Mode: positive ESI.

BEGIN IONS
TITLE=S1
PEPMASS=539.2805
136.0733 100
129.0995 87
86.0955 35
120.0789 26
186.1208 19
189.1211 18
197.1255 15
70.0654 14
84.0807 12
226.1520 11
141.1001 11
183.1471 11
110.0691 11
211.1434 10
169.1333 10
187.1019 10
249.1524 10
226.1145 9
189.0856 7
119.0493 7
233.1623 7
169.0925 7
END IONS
Low-mass fragments fit 169.1333 C9H17N2O+, 86.0955 C5H12N+, 84.0807 C5H10N+, 70.0654 C4H8N+. Formula: undetermined. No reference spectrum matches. It comes off at 3.2 min.

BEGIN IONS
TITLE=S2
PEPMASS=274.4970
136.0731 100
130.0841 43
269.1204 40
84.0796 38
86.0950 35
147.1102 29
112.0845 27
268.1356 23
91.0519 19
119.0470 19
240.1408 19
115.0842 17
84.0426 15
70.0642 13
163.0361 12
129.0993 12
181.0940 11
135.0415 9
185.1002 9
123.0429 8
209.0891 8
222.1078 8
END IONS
Low-mass fragments fit 70.0642 C4H8N+. Formula: undetermined. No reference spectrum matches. It comes off at 2.4 min.

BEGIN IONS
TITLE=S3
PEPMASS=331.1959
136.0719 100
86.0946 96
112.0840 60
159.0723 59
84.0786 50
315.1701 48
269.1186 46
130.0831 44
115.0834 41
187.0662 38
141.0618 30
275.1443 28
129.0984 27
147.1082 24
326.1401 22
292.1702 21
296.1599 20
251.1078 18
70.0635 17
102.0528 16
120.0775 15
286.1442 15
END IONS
Neutral losses: H2O + NH3 to 296.1599. Low-mass fragments fit 102.0528 C4H8NO2+, 86.0946 C5H12N+, 70.0635 C4H8N+. Formula: undetermined. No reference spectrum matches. It comes off at 2.8 min.

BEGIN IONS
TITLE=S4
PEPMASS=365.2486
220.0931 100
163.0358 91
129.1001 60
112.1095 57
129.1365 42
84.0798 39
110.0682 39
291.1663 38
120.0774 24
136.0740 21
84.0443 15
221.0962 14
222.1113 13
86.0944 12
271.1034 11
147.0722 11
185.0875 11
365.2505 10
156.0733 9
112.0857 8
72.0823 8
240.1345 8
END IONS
Low-mass fragments fit 129.1365 C7H17N2+, 86.0944 C5H12N+, 84.0798 C5H10N+, 84.0443 C4H6NO+. Formula: undetermined. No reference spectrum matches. It comes off at 2.5 min.

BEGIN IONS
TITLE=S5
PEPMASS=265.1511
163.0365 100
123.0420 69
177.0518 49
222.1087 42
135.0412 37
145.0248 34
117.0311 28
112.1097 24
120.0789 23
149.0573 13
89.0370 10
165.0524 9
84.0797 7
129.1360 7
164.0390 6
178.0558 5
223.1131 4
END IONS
Ion C14H21N2O3+, likely [M+H]+ of C14H20N2O3; structure open. It comes off at 2.3 min.
Structure candidates for C14H20N2O3 [M+H]+, most likely first: N-(5-aminopentyl)-3-(3,4-dihydroxyphenyl)prop-2-enamide, NCCCCCNC(=O)C=Cc1ccc(O)c(O)c1 (in silico), p=0.15 | other, p=0.85
Assigned peaks: 84.0797 C5H10N+ | 89.0370 C7H5+ | 112.1097 C7H14N+ | 117.0311 C8H5O+ | 123.0420 C7H7O2+ | 149.0573 C9H9O2+ | 163.0365 C9H7O3+ | 165.0524 C9H9O3+ | 177.0518 C10H9O3+ | 222.1087 C12H16NO3+

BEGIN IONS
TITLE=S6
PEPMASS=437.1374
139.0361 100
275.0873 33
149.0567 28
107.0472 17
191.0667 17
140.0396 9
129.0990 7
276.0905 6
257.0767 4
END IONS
Composition C21H25O10+; not identified further. This scan alone may not settle the call. Much of the strong signal is not assigned to this ion. It comes off at 2.5 min.

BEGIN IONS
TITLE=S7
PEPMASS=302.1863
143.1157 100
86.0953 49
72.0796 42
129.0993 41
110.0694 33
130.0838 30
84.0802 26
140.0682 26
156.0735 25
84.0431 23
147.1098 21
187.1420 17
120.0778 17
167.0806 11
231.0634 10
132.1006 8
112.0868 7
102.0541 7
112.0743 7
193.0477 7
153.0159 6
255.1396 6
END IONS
Low-mass fragments fit 102.0541 C4H8NO2+, 86.0953 C5H12N+, 84.0802 C5H10N+, 72.0796 C4H10N+. Formula: undetermined. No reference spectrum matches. It comes off at 2.4 min.

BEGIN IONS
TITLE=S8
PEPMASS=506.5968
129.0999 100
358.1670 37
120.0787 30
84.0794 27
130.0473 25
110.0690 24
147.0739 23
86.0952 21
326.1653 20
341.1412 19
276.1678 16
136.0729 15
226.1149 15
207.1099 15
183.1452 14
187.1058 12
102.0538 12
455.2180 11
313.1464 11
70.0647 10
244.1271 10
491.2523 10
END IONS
Low-mass fragments fit 147.0739 C5H11N2O3+, 102.0538 C4H8NO2+, 86.0952 C5H12N+, 84.0794 C5H10N+, 70.0647 C4H8N+. Formula: undetermined. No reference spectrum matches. It comes off at 3.2 min.

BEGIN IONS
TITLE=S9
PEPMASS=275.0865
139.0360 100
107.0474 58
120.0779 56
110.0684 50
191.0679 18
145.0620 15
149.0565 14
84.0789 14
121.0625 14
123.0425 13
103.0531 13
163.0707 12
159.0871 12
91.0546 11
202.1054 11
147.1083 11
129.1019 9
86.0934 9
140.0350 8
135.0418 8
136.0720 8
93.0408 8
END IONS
Low-mass fragments fit 84.0789 C5H10N+. Formula: undetermined. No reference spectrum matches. It comes off at 2.5 min.

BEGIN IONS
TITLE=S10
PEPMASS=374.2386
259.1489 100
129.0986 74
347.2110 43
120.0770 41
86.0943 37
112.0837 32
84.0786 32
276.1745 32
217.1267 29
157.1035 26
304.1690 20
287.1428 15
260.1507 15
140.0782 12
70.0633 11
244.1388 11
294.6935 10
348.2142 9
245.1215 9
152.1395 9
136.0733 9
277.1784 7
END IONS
Low-mass fragments fit 86.0943 C5H12N+, 70.0633 C4H8N+. Formula: undetermined. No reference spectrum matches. It comes off at 3.1 min.

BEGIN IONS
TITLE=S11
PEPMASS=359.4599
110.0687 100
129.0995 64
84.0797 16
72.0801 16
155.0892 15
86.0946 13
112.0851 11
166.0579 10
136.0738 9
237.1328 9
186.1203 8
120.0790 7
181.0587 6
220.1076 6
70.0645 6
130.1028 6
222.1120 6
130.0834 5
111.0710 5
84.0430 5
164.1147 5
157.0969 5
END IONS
Low-mass fragments fit 86.0946 C5H12N+, 84.0797 C5H10N+, 72.0801 C4H10N+, 70.0645 C4H8N+. Formula: undetermined. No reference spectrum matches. It comes off at 2.5 min.

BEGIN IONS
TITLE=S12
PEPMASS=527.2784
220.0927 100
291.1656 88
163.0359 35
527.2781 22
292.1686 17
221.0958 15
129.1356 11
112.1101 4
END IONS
[M+H]+ of C28H38N4O6; best candidate, uncertain: O=C(C=Cc1ccc(O)c(O)c1)NCCCNCCCCNCCCNC(=O)C=Cc1ccc(O)c(O)c1. It comes off at 2.5 min.
Structure candidates for C28H38N4O6 [M+H]+, most likely first: O=C(C=Cc1ccc(O)c(O)c1)NCCCNCCCCNCCCNC(=O)C=Cc1ccc(O)c(O)c1, p=0.64 | NCCCNCCCCN(CCCNC(=O)C=Cc1ccc(O)c(O)c1)C(=O)C=Cc1ccc(O)c(O)c1, p=0.04 | NCCCN(CCCCN(CCCN)C(=O)C=Cc1ccc(O)c(O)c1)C(=O)C=Cc1ccc(O)c(O)c1, p=0.04 | other, p=0.28
Assigned peaks: 112.1101 C7H14N+ | 527.2781 precursor

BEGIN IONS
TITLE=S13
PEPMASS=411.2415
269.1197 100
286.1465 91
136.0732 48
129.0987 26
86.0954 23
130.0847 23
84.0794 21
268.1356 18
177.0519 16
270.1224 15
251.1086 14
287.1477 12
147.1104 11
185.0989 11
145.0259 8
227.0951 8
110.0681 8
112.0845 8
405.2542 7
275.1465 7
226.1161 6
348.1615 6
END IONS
Low-mass fragments fit 147.1104 C6H15N2O2+, 86.0954 C5H12N+, 84.0794 C5H10N+. Formula: undetermined. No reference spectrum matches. It comes off at 2.4 min.

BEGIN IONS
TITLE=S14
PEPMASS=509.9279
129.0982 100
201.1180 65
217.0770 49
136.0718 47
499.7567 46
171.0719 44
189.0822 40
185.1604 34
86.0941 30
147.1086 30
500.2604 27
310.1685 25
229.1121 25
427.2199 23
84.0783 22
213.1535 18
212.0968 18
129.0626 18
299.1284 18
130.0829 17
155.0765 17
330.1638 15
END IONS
Formula: undetermined. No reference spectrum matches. It comes off at 2.9 min.

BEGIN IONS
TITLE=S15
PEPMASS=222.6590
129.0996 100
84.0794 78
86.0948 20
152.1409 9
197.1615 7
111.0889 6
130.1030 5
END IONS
Formula: undetermined. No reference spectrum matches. It comes off at 2.5 min.

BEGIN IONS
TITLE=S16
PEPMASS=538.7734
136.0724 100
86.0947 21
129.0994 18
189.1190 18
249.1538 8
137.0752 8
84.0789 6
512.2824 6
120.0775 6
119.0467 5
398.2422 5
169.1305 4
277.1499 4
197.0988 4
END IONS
Low-mass fragments fit 86.0947 C5H12N+, 84.0789 C5H10N+. Formula: undetermined. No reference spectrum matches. It comes off at 3.2 min.

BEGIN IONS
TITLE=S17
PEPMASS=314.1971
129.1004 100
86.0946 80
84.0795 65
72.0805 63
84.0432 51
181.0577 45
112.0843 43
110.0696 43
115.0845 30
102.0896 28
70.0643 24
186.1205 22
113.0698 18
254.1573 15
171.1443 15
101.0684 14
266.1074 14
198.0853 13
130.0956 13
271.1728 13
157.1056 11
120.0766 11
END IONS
Ion formula probably C16H28NO5+. The call may need more than this one scan. It comes off at 2.3 min.

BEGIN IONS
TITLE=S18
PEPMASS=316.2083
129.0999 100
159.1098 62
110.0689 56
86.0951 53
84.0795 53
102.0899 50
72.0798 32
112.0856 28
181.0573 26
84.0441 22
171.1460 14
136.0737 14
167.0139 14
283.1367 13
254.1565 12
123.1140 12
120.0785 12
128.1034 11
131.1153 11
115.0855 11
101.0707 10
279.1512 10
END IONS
Composition C16H30NO5+; not identified further. This scan alone may not settle the call. It comes off at 2.3 min.

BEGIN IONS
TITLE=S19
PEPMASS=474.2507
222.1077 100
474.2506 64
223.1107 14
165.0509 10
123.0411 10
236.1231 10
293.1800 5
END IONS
Formula: undetermined. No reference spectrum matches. It comes off at 2.7 min.

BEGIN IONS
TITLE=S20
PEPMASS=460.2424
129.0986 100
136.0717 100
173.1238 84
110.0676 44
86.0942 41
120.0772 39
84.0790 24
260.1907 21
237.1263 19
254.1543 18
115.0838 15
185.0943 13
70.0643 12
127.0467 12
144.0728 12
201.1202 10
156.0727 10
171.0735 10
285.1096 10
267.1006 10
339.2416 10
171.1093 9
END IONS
Low-mass fragments fit 86.0942 C5H12N+, 84.0790 C5H10N+, 70.0643 C4H8N+. Formula: undetermined. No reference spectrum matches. It comes off at 3.0 min.

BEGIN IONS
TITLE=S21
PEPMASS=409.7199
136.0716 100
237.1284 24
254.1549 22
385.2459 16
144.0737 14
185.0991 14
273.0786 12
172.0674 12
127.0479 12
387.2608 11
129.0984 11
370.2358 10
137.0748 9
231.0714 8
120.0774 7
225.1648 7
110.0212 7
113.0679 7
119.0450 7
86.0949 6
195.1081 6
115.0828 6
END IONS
Low-mass fragments fit 86.0949 C5H12N+. Formula: undetermined. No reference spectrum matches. It comes off at 3.1 min.

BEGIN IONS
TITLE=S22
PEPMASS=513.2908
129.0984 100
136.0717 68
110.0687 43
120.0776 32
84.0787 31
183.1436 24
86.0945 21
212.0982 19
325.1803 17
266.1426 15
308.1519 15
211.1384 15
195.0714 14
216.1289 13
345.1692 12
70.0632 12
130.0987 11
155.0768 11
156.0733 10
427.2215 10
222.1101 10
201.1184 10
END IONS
Low-mass fragments fit 86.0945 C5H12N+, 84.0787 C5H10N+, 70.0632 C4H8N+. Formula: undetermined. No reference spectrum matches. It comes off at 3.1 min.

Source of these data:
Species: Solanum tuberosum
Acquired on: maXis
Preparation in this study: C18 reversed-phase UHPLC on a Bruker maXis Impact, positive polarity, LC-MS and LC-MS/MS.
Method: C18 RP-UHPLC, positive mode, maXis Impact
Data set: Food potato 2018
MassIVE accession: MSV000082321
